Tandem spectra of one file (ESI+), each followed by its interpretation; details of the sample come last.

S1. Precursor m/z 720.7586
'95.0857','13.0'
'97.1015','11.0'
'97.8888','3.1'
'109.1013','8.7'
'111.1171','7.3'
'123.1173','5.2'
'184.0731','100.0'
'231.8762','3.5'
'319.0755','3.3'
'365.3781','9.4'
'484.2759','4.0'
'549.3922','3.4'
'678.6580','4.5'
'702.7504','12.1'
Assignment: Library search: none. No formula scored well. Losses from the precursor: H2O to 702.7504. Fragments with one fitting formula: 123.1173 C9H15+, 111.1171 C8H15+, 109.1013 C8H13+, 97.1015 C7H13+, 95.0857 C7H11+. Elutes at 69.9 min.

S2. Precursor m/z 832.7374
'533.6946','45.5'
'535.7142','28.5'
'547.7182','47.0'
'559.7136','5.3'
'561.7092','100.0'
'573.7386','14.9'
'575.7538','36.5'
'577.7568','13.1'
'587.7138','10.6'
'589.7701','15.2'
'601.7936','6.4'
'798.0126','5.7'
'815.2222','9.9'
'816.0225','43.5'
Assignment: Ion formula probably C52H98NO6+. Elutes at 69.6 min.

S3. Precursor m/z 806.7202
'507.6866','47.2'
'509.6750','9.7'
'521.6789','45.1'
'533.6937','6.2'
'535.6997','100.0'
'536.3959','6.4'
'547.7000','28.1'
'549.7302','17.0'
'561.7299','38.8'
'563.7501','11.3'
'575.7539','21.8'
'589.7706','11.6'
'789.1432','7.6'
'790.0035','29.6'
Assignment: The ion is C50H96NO6+. A better scan would help confirm this. Elutes at 69.4 min.

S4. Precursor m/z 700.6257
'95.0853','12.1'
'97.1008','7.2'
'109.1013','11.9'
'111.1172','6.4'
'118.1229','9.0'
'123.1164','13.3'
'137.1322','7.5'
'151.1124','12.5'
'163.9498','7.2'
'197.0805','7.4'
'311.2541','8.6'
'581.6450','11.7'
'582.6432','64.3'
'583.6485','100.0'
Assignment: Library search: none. No formula scored well. Fragments with one fitting formula: 151.1124 C10H15O+, 137.1322 C10H17+, 123.1164 C9H15+, 118.1229 C6H16NO+, 111.1172 C8H15+, 109.1013 C8H13+, 97.1008 C7H13+, 95.0853 C7H11+. Elutes at 69.7 min.

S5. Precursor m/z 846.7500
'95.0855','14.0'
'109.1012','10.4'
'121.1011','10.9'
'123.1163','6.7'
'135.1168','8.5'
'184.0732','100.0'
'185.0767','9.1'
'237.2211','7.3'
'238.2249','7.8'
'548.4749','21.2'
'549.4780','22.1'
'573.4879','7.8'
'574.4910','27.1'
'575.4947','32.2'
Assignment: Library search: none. No formula scored well. Fragments with one fitting formula: 135.1168 C10H15+, 123.1163 C9H15+, 121.1011 C9H13+, 109.1012 C8H13+, 95.0855 C7H11+. Elutes at 69.2 min.

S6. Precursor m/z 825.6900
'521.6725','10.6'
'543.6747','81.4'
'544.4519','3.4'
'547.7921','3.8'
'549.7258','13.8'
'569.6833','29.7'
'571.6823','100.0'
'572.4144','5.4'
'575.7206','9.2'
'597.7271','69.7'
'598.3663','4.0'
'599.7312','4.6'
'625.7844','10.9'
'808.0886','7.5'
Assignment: The ion is C51H94NaO6+. A better scan would help confirm this. Elutes at 69.9 min.

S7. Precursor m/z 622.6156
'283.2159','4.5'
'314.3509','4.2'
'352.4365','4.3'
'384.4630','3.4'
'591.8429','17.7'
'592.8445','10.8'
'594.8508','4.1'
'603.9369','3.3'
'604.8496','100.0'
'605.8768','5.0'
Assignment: Ion formula probably C40H80NO3+. A better scan would help confirm this. Elutes at 69.1 min.

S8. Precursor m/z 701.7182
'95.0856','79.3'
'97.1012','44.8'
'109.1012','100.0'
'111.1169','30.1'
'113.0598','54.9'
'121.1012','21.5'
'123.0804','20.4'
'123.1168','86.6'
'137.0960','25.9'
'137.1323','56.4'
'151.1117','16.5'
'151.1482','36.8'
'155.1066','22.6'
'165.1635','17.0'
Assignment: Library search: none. Candidate ion formulas, none certain: C48H93O2+ 0.84. Under C48H93O2+: fragment formulas: 165.1635 C12H21+, 155.1066 C9H15O2+, 151.1482 C11H19+, 151.1117 C10H15O+, 137.1323 C10H17+, 137.0960 C9H13O+, 123.1168 C9H15+, 123.0804 C8H11O+, 121.1012 C9H13+, 113.0598 C6H9O2+, 111.1169 C8H15+, 109.1012 C8H13+, 97.1012 C7H13+, 95.0856 C7H11+. Elutes at 69.2 min.

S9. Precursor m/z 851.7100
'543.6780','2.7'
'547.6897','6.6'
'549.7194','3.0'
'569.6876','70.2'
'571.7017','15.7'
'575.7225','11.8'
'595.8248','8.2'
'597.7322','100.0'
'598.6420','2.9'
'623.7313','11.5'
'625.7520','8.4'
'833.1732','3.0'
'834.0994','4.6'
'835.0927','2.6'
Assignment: The ion is C53H96NaO6+. A better scan would help confirm this. Elutes at 70.0 min.

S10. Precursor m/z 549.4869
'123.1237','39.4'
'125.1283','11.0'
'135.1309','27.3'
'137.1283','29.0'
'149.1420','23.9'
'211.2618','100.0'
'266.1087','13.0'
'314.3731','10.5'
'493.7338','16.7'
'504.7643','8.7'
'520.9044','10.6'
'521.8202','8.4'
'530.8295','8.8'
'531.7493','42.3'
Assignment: The ion is C35H65O4+. A better scan would help confirm this. Elutes at 69.8 min.

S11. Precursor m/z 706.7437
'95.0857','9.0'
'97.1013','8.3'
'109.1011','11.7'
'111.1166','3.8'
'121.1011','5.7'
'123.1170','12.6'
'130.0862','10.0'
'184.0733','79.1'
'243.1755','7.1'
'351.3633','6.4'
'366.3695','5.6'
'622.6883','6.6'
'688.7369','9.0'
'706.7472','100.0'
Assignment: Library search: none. No formula scored well. Losses from the precursor: H2O to 688.7369. Fragments with one fitting formula: 123.1170 C9H15+, 121.1011 C9H13+, 109.1011 C8H13+, 97.1013 C7H13+, 95.0857 C7H11+. Elutes at 69.5 min.

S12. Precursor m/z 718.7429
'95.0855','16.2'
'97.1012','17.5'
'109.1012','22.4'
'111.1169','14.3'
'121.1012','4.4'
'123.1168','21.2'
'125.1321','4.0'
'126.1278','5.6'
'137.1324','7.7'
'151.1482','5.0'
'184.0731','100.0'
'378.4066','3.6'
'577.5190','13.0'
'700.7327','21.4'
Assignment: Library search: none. No formula scored well. Losses from the precursor: H2O to 700.7327. Fragments with one fitting formula: 151.1482 C11H19+, 137.1324 C10H17+, 126.1278 C8H16N+, 123.1168 C9H15+, 111.1169 C8H15+, 109.1012 C8H13+, 97.1012 C7H13+, 95.0855 C7H11+. Elutes at 69.4 min.

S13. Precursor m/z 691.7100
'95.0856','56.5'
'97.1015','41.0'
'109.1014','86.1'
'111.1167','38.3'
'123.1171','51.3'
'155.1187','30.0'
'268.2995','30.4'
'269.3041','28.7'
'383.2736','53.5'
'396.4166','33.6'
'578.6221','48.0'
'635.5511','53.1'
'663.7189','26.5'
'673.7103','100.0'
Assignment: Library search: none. No formula scored well. Losses from the precursor: CO to 663.7189. Fragments with one fitting formula: 155.1187 C8H15N2O+, 123.1171 C9H15+, 111.1167 C8H15+, 109.1014 C8H13+, 97.1015 C7H13+, 95.0856 C7H11+. Elutes at 69.1 min.

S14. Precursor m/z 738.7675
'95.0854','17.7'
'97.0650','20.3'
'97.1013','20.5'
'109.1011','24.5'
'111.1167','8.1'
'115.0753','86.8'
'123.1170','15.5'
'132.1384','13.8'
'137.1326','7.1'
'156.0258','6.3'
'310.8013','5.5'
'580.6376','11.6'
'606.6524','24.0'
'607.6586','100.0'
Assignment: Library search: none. No formula scored well. Fragments with one fitting formula: 137.1326 C10H17+, 132.1384 C7H18NO+, 123.1170 C9H15+, 111.1167 C8H15+, 109.1011 C8H13+, 97.1013 C7H13+, 95.0854 C7H11+. Elutes at 69.8 min.

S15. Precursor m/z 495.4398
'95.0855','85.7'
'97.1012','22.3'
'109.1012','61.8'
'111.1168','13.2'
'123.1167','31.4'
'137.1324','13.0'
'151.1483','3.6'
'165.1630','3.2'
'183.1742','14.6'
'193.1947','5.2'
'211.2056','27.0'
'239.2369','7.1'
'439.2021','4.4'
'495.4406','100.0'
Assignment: Ion formula probably C31H59O4+. Elutes at 69.8 min.
Peak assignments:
m/z 495.4406 C31H59O4+ (precursor)
m/z 239.2369 C16H31O+
m/z 211.2056 C14H27O+
m/z 193.1947 C14H25+
m/z 183.1742 C12H23O+
m/z 151.1483 C11H19+
m/z 137.1324 C10H17+
m/z 123.1167 C9H15+
m/z 111.1168 C8H15+
m/z 109.1012 C8H13+
m/z 97.1012 C7H13+
m/z 95.0855 C7H11+

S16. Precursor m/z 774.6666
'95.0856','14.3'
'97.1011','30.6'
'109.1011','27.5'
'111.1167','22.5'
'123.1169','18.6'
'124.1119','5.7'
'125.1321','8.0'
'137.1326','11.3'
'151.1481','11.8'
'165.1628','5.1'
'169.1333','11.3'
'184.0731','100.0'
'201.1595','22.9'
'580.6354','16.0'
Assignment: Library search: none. No formula scored well. Fragments with one fitting formula: 151.1481 C11H19+, 137.1326 C10H17+, 125.1321 C9H17+, 124.1119 C8H14N+, 123.1169 C9H15+, 111.1167 C8H15+, 109.1011 C8H13+, 97.1011 C7H13+, 95.0856 C7H11+. Elutes at 69.4 min.

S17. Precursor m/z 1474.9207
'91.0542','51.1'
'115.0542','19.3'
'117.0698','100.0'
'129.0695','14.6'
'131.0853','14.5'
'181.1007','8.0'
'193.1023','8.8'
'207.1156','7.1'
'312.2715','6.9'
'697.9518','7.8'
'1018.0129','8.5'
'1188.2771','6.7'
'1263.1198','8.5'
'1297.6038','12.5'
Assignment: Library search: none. No formula scored well. Fragments with one fitting formula: 131.0853 C10H11+, 129.0695 C10H9+, 117.0698 C9H9+, 115.0542 C9H7+, 91.0542 C7H7+. Commonly read as 91.0542 (benzyl or tropylium), though other structures fit. Elutes at 69.3 min.

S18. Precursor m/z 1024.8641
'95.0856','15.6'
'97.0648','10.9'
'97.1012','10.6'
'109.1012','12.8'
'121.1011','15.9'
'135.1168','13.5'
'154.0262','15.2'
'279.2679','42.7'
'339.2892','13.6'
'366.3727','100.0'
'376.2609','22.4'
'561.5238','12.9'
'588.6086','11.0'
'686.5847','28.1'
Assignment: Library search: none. No formula scored well. Fragments with one fitting formula: 135.1168 C10H15+, 121.1011 C9H13+, 109.1012 C8H13+, 97.1012 C7H13+, 95.0856 C7H11+. Elutes at 69.5 min.

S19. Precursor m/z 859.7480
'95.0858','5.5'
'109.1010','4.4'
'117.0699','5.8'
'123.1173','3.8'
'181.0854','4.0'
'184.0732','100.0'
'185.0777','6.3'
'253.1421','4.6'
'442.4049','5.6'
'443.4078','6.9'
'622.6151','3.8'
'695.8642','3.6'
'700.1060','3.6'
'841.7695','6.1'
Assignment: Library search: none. No formula scored well. Fragments with one fitting formula: 117.0699 C9H9+, 95.0858 C7H11+. Elutes at 69.2 min.

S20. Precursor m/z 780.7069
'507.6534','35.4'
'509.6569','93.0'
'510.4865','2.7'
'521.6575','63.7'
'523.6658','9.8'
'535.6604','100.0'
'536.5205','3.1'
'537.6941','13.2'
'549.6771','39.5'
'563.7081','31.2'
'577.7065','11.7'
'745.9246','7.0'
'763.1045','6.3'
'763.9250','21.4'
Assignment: The ion is C48H94NO6+. A better scan would help confirm this. Elutes at 69.3 min.

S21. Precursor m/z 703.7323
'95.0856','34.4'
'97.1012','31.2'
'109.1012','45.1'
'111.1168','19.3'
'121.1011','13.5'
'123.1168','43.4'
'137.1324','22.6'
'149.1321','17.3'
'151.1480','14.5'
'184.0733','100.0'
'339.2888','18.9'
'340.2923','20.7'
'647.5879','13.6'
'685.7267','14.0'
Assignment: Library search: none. No formula scored well. Fragments with one fitting formula: 151.1480 C11H19+, 149.1321 C11H17+, 137.1324 C10H17+, 123.1168 C9H15+, 121.1011 C9H13+, 111.1168 C8H15+, 109.1012 C8H13+, 97.1012 C7H13+, 95.0856 C7H11+. Elutes at 69.7 min.

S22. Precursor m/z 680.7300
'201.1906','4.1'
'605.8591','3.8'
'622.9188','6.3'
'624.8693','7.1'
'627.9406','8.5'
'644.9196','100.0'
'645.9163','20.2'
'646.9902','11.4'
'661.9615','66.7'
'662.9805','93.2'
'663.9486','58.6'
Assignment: Likely inorganic or metal-containing ion. A better scan would help confirm this. Elutes at 69.1 min.

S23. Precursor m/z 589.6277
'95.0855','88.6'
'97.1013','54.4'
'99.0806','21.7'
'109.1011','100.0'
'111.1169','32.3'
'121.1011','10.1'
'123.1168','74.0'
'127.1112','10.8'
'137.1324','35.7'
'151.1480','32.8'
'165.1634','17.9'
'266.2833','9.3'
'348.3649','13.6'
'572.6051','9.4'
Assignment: Ion formula probably C41H81O+. Elutes at 69.1 min.
Peak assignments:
m/z 165.1634 C12H21+
m/z 151.1480 C11H19+
m/z 137.1324 C10H17+
m/z 127.1112 C8H15O+
m/z 123.1168 C9H15+
m/z 121.1011 C9H13+
m/z 111.1169 C8H15+
m/z 109.1011 C8H13+
m/z 99.0806 C6H11O+
m/z 97.1013 C7H13+
m/z 95.0855 C7H11+

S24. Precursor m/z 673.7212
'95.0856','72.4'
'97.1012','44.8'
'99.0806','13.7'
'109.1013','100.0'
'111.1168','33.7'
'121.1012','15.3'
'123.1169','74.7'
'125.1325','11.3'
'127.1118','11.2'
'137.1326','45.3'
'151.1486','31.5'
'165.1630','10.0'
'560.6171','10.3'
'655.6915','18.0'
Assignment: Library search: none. Candidate ion formulas, none certain: C47H93O+ 0.55. If right, neutral C47H92O, [M+H]+. Under C47H93O+: fragments: 165.1630 C12H21+, 151.1486 C11H19+, 137.1326 C10H17+, 127.1118 C8H15O+, 125.1325 C9H17+, 123.1169 C9H15+, 121.1012 C9H13+, 111.1168 C8H15+, 109.1013 C8H13+, 99.0806 C6H11O+, 97.1012 C7H13+, 95.0856 C7H11+. Elutes at 69.4 min.

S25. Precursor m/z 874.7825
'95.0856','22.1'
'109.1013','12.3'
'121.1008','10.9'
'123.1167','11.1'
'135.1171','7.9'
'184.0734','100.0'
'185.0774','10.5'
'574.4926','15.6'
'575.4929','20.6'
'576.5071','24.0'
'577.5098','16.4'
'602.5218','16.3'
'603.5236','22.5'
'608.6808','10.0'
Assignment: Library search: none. No formula scored well. Fragments with one fitting formula: 135.1171 C10H15+, 123.1167 C9H15+, 121.1008 C9H13+, 109.1013 C8H13+, 95.0856 C7H11+. Elutes at 70.0 min.

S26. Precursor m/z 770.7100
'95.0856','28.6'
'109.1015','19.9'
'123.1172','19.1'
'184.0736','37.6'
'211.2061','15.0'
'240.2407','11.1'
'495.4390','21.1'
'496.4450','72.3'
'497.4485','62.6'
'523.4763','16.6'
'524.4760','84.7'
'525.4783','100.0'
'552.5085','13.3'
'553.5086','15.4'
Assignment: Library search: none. No formula scored well. Fragments with one fitting formula: 123.1172 C9H15+, 109.1015 C8H13+, 95.0856 C7H11+. Elutes at 69.8 min.

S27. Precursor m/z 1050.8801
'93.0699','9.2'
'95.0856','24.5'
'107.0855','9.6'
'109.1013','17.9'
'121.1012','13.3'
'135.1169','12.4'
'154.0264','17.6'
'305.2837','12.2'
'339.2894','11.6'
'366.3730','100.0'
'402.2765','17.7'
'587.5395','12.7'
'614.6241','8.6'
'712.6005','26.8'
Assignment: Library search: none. No formula scored well. Fragments with one fitting formula: 135.1169 C10H15+, 121.1012 C9H13+, 109.1013 C8H13+, 107.0855 C8H11+, 95.0856 C7H11+, 93.0699 C7H9+. Elutes at 69.7 min.

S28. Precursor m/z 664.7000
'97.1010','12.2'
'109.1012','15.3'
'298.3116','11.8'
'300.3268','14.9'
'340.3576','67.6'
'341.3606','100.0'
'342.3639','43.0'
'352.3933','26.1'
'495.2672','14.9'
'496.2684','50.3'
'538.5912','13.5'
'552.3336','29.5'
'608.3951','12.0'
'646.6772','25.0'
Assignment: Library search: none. No formula scored well. Fragments with one fitting formula: 109.1012 C8H13+, 97.1010 C7H13+. Elutes at 69.1 min.

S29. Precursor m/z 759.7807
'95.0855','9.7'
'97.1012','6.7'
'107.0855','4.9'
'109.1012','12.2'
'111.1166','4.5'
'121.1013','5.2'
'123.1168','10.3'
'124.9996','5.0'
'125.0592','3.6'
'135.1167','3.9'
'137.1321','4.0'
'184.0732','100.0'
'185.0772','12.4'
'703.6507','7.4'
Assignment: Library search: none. No formula scored well. Fragments with one fitting formula: 123.1168 C9H15+, 121.1013 C9H13+, 109.1012 C8H13+, 97.1012 C7H13+, 95.0855 C7H11+. Elutes at 69.2 min.

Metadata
Organism: Homo sapiens
MS platform: LTQ Orbitrap Velos
Study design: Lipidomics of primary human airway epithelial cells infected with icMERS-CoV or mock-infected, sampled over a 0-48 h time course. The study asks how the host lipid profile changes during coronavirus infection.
This injection: material: primary human airway epithelial cells; treatment: mock infection; method: lipidomics LC-MS/MS positive mode, HSS T3 column, LTQ Orbitrap Velos; time: 48 h
Study: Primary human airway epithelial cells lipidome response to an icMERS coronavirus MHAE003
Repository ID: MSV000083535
